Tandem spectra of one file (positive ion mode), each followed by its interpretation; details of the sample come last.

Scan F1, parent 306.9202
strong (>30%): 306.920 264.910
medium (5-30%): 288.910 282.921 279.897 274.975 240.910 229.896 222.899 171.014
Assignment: Reads as inorganic or metal-containing ion. Eluted at 1310 s.

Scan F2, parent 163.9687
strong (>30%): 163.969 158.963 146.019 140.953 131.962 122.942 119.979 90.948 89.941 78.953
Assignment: Reads as inorganic or metal-containing ion. Eluted at 1316 s.

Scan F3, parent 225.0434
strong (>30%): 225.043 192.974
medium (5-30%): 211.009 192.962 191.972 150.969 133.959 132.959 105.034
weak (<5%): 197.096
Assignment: No confident formula. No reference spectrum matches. Eluted at 1315 s.

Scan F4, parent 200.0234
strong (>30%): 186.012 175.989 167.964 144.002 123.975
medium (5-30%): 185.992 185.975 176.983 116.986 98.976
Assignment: Reads as inorganic or metal-containing ion. Eluted at 1311 s.

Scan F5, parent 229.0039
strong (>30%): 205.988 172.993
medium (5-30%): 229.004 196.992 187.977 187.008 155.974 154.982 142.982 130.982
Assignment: Reads as inorganic or metal-containing ion. Eluted at 1316 s.

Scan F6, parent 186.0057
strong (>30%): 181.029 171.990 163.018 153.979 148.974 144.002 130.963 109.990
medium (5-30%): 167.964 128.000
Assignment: Reads as inorganic or metal-containing ion. Eluted at 1307 s.

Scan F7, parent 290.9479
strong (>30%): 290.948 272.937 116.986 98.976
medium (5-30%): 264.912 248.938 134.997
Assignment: Reads as inorganic or metal-containing ion. Eluted at 1309 s.

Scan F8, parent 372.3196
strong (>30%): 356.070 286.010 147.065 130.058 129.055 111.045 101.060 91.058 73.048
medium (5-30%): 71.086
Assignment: Tentatively Di(2-ethylhexyl) adipate, CCCCC(CC)COC(=O)CCCCC(=O)OCC(CC)CCCC (C22H42O4, [M+H]+). Class: Fatty Acyls. The selected precursor is its M+1 isotope peak. Eluted at 1313 s.

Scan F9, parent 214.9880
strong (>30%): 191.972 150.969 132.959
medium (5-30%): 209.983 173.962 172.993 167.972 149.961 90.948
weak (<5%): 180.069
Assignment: Reads as inorganic or metal-containing ion. Eluted at 1310 s.

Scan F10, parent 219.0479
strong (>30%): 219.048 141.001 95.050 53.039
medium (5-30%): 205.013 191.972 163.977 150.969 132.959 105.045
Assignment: [M+H]+ of C12H10O2S; a weak lead is Diphenylsulfone, O=S(=O)(c1ccccc1)c1ccccc1 or something close to it. Class: Benzene and substituted derivatives. Eluted at 1309 s.
Annotated peaks: m/z 219.048 precursor; m/z 141.001 C6H5O2S+ (C6H6 lost); m/z 95.050 C6H7O+; m/z 53.039 C4H5+
Ranked candidates for C12H10O2S [M+H]+: Diphenylsulfone, O=S(=O)(c1ccccc1)c1ccccc1 0.45; something else 0.55

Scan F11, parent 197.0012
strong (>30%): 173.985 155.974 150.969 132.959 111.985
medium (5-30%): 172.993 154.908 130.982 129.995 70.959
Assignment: Reads as inorganic or metal-containing ion. Eluted at 1311 s.

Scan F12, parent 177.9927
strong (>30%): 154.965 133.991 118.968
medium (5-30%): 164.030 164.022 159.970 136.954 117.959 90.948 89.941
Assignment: Reads as inorganic or metal-containing ion. Eluted at 1312 s.

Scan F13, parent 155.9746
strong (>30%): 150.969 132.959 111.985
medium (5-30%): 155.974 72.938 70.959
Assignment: Reads as inorganic or metal-containing ion. Eluted at 1318 s.

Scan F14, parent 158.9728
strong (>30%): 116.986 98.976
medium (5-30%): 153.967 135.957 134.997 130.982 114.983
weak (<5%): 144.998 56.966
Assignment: Reads as inorganic or metal-containing ion. Eluted at 1312 s.

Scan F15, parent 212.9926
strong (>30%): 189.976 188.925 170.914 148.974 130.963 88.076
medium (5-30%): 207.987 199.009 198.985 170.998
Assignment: No confident formula. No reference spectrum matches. Eluted at 1308 s.

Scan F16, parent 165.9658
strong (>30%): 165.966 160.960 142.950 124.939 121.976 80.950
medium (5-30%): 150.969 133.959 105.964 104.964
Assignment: Reads as inorganic or metal-containing ion. Eluted at 1313 s.

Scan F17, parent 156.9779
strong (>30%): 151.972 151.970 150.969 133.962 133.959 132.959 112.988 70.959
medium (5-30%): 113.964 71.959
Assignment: Reads as inorganic or metal-containing ion. Eluted at 1311 s.

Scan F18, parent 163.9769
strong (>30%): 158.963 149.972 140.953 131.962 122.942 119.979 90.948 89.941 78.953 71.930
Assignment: Reads as inorganic or metal-containing ion. Eluted at 1312 s.

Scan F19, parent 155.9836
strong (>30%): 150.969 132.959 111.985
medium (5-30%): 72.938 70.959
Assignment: Reads as inorganic or metal-containing ion. Eluted at 1314 s.

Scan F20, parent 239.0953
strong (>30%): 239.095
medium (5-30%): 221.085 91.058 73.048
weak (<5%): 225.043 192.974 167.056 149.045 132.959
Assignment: Reads as siloxane background ion. Eluted at 1317 s.

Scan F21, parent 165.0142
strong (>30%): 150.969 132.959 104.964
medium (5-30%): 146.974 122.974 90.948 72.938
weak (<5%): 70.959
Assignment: Reads as inorganic or metal-containing ion. Eluted at 1315 s.

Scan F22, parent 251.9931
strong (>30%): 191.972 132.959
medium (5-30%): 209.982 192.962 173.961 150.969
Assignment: Reads as inorganic or metal-containing ion. Eluted at 1313 s.

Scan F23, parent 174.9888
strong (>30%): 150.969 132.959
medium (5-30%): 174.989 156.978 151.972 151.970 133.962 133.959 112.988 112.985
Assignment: Reads as inorganic or metal-containing ion. Eluted at 1309 s.

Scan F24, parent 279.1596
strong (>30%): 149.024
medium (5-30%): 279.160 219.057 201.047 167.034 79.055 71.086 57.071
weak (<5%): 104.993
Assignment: Tentatively MEHP, CCCCC(CC)COC(=O)c1ccccc1C(=O)O (C16H22O4, [M+H]+). Class: Benzene and substituted derivatives. Eluted at 1315 s.
Annotated peaks: m/z 279.160 precursor; m/z 167.034 C8H7O4+; m/z 149.024 C8H5O3+; m/z 79.055 C6H7+; m/z 71.086 C5H11+; m/z 57.071 C4H9+
Ranked candidates for C16H22O4 [M+H]+: MEHP, CCCCC(CC)COC(=O)c1ccccc1C(=O)O 0.64; Octyl hydrogen phthalate, CCCCCCCCOC(=O)c1ccccc1C(=O)O 0.04; something else 0.32

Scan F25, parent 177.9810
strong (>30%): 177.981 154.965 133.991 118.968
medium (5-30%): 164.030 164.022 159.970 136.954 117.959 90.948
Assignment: Reads as inorganic or metal-containing ion. Eluted at 1318 s.

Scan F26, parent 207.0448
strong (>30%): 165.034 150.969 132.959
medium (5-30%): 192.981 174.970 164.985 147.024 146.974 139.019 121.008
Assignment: Reads as inorganic or metal-containing ion. Eluted at 1312 s.

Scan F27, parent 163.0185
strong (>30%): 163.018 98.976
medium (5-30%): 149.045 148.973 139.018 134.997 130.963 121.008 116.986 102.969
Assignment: Probably not a sample metabolite as such: calcium adduct ion, CaC6H7N2O+. Eluted at 1316 s.

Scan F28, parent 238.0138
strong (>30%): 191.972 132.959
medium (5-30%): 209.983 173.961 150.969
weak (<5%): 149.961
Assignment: Reads as inorganic or metal-containing ion. Eluted at 1315 s.

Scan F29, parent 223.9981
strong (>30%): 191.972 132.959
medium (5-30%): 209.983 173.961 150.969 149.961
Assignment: Reads as inorganic or metal-containing ion. Eluted at 1311 s.

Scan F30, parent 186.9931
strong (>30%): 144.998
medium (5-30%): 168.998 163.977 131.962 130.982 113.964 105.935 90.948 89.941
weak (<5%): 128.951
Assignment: Reads as inorganic or metal-containing ion. Eluted at 1317 s.

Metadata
Mass spectrometer: Q Exactive
Sample: run type: blank
Study: Tiny Earth JGI strains Batch 1
